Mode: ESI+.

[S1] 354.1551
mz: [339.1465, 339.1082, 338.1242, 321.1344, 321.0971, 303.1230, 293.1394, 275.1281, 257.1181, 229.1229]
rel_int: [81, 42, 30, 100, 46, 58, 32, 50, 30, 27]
annotation: [null, null, "C16H20NO7+ (loss of CH4)", null, null, null, "C16H21O5+ (loss of CH3NO2)", "C16H19O4+ (loss of CH5NO3)", "C16H17O3+ (loss of CH7NO4)", "C15H17O2+ (loss of C2H7NO5)"]
Call: Best ion formula, uncertain: C17H24NO7+. Confidence 0.81. Eluted at 3.9 min.

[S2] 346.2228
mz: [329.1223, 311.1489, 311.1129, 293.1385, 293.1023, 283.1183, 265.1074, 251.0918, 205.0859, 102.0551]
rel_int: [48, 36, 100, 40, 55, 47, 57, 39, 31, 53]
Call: Reads as calcium adduct ion (CaC12H35N4O3Na+). Confidence 0.71. Eluted at 4.1 min.

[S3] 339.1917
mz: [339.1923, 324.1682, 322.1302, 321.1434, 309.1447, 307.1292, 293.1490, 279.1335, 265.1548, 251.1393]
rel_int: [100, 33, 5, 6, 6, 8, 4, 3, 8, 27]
annotation: ["C17H27N2O5+ (precursor)", "C16H24N2O5+•", null, null, "C15H21N2O5+ (loss of C2H6)", null, "C15H21N2O4+ (loss of C2H6O)", "C14H19N2O4+ (loss of C3H8O)", "C14H21N2O3+ (loss of C3H6O2)", "C13H19N2O3+ (loss of C4H8O2)"]
Call: Best ion formula, uncertain: C17H27N2O5+. This scan alone may not settle the call. Confidence 0.77. Eluted at 3.8 min.

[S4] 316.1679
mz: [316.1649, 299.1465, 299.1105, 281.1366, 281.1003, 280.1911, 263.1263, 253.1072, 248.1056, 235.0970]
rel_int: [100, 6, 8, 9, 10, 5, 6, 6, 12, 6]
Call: Reads as calcium adduct ion (CaC13H28N2O4+). Confidence 0.63. Eluted at 4.1 min.

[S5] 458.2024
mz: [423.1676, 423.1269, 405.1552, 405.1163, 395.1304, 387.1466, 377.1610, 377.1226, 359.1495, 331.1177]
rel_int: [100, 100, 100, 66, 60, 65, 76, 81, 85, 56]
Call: Ion C21H32NO10+, likely [M+NH4]+ of C21H28O10; structure open. Eluted at 4.2 min.

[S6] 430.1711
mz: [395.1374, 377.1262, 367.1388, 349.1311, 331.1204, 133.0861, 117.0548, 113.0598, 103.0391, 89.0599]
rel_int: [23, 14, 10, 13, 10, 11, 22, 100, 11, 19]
annotation: [null, null, "C18H23O8+ (loss of CH5NO2)", null, null, "C6H13O3+", "C5H9O3+", "C6H9O2+", "C4H7O3+", "C4H9O2+"]
Call: Ion C19H28NO10+, likely [M+NH4]+ of C19H24O10; structure open. This scan alone may not settle the call. Confidence 0.92. Eluted at 4.2 min.

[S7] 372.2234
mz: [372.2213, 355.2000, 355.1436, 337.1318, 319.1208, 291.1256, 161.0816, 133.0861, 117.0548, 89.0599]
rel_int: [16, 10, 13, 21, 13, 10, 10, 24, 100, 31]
annotation: ["C15H34NO9+ (precursor)", null, null, null, null, null, "C7H13O4+", "C6H13O3+", "C5H9O3+", "C4H9O2+"]
Call: [M+NH4]+ of C15H30O9; a weak lead is COC(=O)COCCOCCOCCOCCOCCOCCO or something close to it. Likely class: Carboxylic acids and derivatives. Confidence 0.52. Eluted at 3.9 min.
Ranked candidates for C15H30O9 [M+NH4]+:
  COC(=O)COCCOCCOCCOCCOCCOCCO: 17%
  O=C(O)CCOCCOCCOCCOCCOCCOCCO: 4%
  none of these: 79%

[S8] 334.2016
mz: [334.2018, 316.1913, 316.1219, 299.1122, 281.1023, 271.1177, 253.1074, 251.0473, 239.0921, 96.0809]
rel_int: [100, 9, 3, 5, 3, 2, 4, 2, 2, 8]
annotation: ["C19H28NO4+ (precursor)", "C19H26NO3+ (loss of H2O)", null, null, null, null, null, null, null, "C6H10N+"]
Call: Ion C19H28NO4+, likely [M+H]+ of C19H27NO4; structure open. Confidence 0.76. Eluted at 3.8 min.

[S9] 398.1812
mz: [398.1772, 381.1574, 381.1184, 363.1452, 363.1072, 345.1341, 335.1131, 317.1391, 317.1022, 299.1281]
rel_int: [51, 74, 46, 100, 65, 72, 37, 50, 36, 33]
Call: Losses from the precursor: H2O + NH3 to 363.1452. No formula scored well. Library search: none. Eluted at 3.9 min.

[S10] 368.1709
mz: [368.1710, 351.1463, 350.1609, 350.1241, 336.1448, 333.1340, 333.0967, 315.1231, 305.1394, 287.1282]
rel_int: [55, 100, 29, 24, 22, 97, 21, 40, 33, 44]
annotation: ["C18H26NO7+ (precursor)", null, "C18H24NO6+ (loss of H2O)", null, "C17H22NO6+ (loss of CH4O)", "C18H21O6+ (loss of H2O + NH3)", null, "C18H19O5+ (loss of 2 H2O + NH3)", "C17H21O5+ (loss of CH5NO2)", "C17H19O4+ (loss of CH7NO3)"]
Call: Composition C18H26NO7+; not identified further. Confidence 1.00. Eluted at 4.3 min.

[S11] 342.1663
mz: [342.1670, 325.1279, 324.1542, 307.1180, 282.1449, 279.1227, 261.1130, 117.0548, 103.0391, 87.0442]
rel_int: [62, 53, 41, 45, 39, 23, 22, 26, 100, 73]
annotation: ["C15H24N3O6+ (precursor)", null, null, null, "C13H20N3O4+ (loss of C2H4O2)", null, null, "C5H9O3+", "C4H7O3+", "C4H7O2+"]
Call: Best ion formula, uncertain: C15H24N3O6+. This scan alone may not settle the call. Confidence 0.69. Eluted at 3.9 min.

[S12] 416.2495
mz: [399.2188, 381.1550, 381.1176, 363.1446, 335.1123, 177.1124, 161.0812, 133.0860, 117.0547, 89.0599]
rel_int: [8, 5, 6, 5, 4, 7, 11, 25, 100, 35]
annotation: [null, null, null, null, null, "C8H17O4+", "C7H13O4+", "C6H13O3+", "C5H9O3+", "C4H9O2+"]
Call: [M+NH4]+ of C17H34O10; a weak lead is COC(=O)COCCOCCOCCOCCOCCOCCOCCO or something close to it. Likely class: Carboxylic acids and derivatives. Confidence 0.52. Eluted at 4.2 min.
Ranked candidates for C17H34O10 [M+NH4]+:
  COC(=O)COCCOCCOCCOCCOCCOCCOCCO: 38%
  none of these: 62%

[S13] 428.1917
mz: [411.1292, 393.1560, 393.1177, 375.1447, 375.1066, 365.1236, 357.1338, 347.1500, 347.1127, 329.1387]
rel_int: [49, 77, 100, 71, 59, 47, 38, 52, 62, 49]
annotation: [null, null, null, "C20H23O7+ (loss of 2 H2O + NH3)", null, "C18H21O8+ (loss of C2H9NO)", "C20H21O6+ (loss of H9NO3)", "C19H23O6+ (loss of CH7NO3)", "C18H19O7+ (loss of C2H11NO2)", "C19H21O5+ (loss of CH9NO4)"]
Call: Composition C20H30NO9+; not identified further. Confidence 0.99. Eluted at 3.9 min.

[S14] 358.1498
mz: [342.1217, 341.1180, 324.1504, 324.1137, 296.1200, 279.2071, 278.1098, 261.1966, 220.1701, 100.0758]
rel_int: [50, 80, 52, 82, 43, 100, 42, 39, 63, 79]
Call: Composition C16H24NO8+; not identified further. This scan alone may not settle the call. Confidence 0.98. Eluted at 4.2 min.

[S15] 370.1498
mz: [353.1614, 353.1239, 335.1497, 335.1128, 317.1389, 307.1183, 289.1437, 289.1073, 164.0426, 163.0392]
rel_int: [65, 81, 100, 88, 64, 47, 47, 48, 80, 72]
annotation: [null, "C17H21O8+ (loss of NH3)", null, "C17H19O7+ (loss of H2O + NH3)", null, "C16H19O6+ (loss of CH5NO2)", null, "C16H17O5+ (loss of CH7NO3)", null, "C9H7O3+"]
Call: Composition C17H24NO8+; not identified further. Confidence 0.99. Eluted at 4.3 min.

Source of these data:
Source given for the study: Ocean Environmental Samples
Instrument: Q Exactive
Study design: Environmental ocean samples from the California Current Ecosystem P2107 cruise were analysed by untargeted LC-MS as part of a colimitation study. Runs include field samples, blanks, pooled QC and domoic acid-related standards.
Run details: method: Q Exactive
Project: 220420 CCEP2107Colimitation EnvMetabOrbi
